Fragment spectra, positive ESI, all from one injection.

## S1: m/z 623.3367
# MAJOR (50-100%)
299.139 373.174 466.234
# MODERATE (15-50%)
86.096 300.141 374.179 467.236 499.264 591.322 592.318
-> Small ions: 86.096 C5H12N+. Commonly read as 86.096 (leucine or isoleucine immonium), though other structures fit. Retention 193 s.

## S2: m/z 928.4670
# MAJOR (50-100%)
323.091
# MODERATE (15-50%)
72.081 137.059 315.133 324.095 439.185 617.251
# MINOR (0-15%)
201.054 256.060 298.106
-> Small ions: 72.081 C4H10N+. Retention 202 s.

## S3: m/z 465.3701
# MAJOR (50-100%)
465.368 [C27H49N2O4+ (precursor)]
# MODERATE (15-50%)
112.076 [C6H10NO+] 152.057 394.311 [C27H40NO+ (H9NO3 lost)] 412.322 [C27H42NO2+ (2 H2O + NH3 lost)] 429.348 [C27H45N2O2+ (2 H2O lost)] 447.358 [C27H47N2O3+ (H2O lost)]
# MINOR (0-15%)
110.071 156.077 430.339
-> Likely 1,3-diaminopropane-CA, CC(CCC(=O)NCCCN)C1CCC2C3C(O)CC4CC(O)CCC4(C)C3CC(O)C12C or a close isomer (C27H48N2O4, [M+H]+). Retention 205 s.
Structure candidates, most likely first: 0.11 1,3-diaminopropane-CA, CC(CCC(=O)NCCCN)C1CCC2C3C(O)CC4CC(O)CCC4(C)C3CC(O)C12C as [M+H]+; 0.07 CC(CCC(=O)NCCCN)C1CCC2C3C(O)C(O)C4CC(O)CCC4(C)C3CCC12C as [M+H]+ (in silico); 0.05 CC(CCC(=O)NC1CC1)C1CCC2C3C(O)CC4CC(O)CCC4(C)C3CC(O)C12C as [M+NH4]+; 0.77 none of these

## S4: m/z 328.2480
# MAJOR (50-100%)
99.080 [C6H11O+] 100.112 [C6H14N+] 139.112 [C9H15O+] 142.123 [C8H16NO+] 196.132 [C11H18NO2+] 269.081
# MODERATE (15-50%)
71.086 [C5H11+] 81.070 [C6H9+] 93.070 [C7H9+] 95.086 [C7H11+]
-> Ion formula C18H34NO4+; adduct and structure open. Retention 207 s.

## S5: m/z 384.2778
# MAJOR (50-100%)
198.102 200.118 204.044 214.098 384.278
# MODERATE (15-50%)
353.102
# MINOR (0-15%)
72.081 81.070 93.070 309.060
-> Small ions: 93.070 C7H9+, 81.070 C6H9+, 72.081 C4H10N+. Retention 212 s.

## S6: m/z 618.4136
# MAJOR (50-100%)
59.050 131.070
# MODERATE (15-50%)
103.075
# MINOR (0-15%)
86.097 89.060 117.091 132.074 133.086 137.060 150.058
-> Small ions: 131.070 C6H11O3+, 89.060 C4H9O2+, 59.050 C3H7O+. Retention 217 s.

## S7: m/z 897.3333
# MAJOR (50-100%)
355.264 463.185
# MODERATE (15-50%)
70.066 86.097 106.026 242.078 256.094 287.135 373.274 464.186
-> Small ions: 86.097 C5H12N+, 70.066 C4H8N+. Commonly read as 86.097 (leucine or isoleucine immonium), 70.066 (proline immonium), though other structures fit. Retention 226 s.

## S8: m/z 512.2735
# MAJOR (50-100%)
512.273 [C26H39N3NaO6+ (precursor)]
# MODERATE (15-50%)
302.136 369.215 [C20H30N2NaO3+] 415.220
# MINOR (0-15%)
150.091 [C9H12NO+] 256.130 413.266 439.295 457.306 458.308
-> Likely formula C26H39N3O6 ([M+Na]+, ion C26H39N3NaO6+). Retention 234 s.

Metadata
Organism: Mus musculus
MS platform: Q Exactive
This injection: strain: C57BL/6N; method: C18 UHPLC, Q Exactive, positive mode; material: feces
Project: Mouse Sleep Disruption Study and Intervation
Tags: Sleep Disruption
